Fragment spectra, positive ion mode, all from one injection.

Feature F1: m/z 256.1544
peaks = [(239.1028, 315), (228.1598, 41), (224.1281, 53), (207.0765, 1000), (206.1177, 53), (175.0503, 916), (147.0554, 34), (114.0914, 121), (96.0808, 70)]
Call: Composition C13H22NO4+; not identified further. This scan alone may not settle the call. Much of the strong signal is not assigned to this ion. Eluted at 301 s.

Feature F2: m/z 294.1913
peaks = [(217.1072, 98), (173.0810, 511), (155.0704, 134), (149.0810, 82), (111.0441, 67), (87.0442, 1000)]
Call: Ion formula probably C13H28NO6+. Eluted at 307 s.
Ranked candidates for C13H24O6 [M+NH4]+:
- 6-oxo-6-[2-(2-propoxyethoxy)ethoxy]hexanoic acid, CCCOCCOCCOC(=O)CCCCC(=O)O (21%)
- none of these (79%)
Fragment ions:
- 217.1072: C10H17O5+ (loss of C3H11NO)
- 155.0704: C8H11O3+
- 149.0810: C6H13O4+
- 111.0441: C6H7O2+
- 87.0442: C4H7O2+

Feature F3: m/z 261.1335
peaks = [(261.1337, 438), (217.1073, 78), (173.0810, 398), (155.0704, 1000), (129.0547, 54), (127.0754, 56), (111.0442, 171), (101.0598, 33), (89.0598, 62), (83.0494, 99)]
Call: Probably not a sample metabolite as such: magnesium adduct ion, MgC12H19N3O2+. Eluted at 310 s.

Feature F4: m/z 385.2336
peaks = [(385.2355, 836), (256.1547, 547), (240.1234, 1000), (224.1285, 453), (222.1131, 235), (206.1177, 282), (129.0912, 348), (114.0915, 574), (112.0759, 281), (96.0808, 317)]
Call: Ion C19H33N2O6+, likely [M+H]+ of C19H32N2O6; structure open. Eluted at 312 s.
Fragment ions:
- 385.2355: precursor
- 256.1547: C13H22NO4+
- 240.1234: C12H18NO4+
- 224.1285: C12H18NO3+
- 222.1131: C12H16NO3+
- 206.1177: C12H16NO2+
- 129.0912: C7H13O2+
- 114.0915: C6H12NO+
- 112.0759: C6H10NO+
- 96.0808: C6H10N+

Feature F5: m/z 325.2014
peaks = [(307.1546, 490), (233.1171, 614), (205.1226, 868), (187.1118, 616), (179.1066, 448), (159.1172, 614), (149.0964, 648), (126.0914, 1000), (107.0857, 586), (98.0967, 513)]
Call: Ion C18H29O5+, likely [M+H]+ of C18H28O5; structure open. Eluted at 333 s.
Fragment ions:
- 205.1226: C13H17O2+
- 179.1066: C11H15O2+
- 159.1172: C12H15+
- 149.0964: C10H13O+
- 107.0857: C8H11+

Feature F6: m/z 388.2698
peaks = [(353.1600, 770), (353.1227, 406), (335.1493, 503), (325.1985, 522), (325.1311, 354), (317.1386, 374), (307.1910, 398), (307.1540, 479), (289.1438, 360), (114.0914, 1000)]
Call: Ion formula probably C20H38NO6+. This scan alone may not settle the call. Much of the strong signal is not assigned to this ion. Eluted at 339 s.

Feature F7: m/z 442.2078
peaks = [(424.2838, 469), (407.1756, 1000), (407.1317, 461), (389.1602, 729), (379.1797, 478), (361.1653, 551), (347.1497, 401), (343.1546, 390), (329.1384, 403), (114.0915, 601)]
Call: Composition C21H32NO9+; not identified further. Eluted at 344 s.
Fragment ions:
- 389.1602: C21H25O7+ (loss of 2 H2O + NH3)
- 361.1653: C20H25O6+ (loss of CH7NO3)
- 347.1497: C19H23O6+ (loss of C2H9NO3)
- 343.1546: C20H23O5+ (loss of CH9NO4)
- 329.1384: C19H21O5+

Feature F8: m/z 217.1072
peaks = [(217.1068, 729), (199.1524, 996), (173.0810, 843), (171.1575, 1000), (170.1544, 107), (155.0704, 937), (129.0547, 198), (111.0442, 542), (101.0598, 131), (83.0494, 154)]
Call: Ion C10H17O5+, likely [M+H]+ of C10H16O5; structure open. This scan alone may not settle the call. Eluted at 350 s.
Fragment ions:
- 217.1068: precursor
- 173.0810: C8H13O4+ (loss of C2H4O)
- 155.0704: C8H11O3+ (loss of C2H6O2)
- 129.0547: C6H9O3+ (loss of C4H8O2)
- 111.0442: C6H7O2+
- 101.0598: C5H9O2+
- 83.0494: C5H7O+

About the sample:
Source given for the study: environmental samples
MS platform: Q Exactive
Sample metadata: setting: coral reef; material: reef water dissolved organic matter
Project: Moorea2021 Diel PearlJam Recharge
Accession: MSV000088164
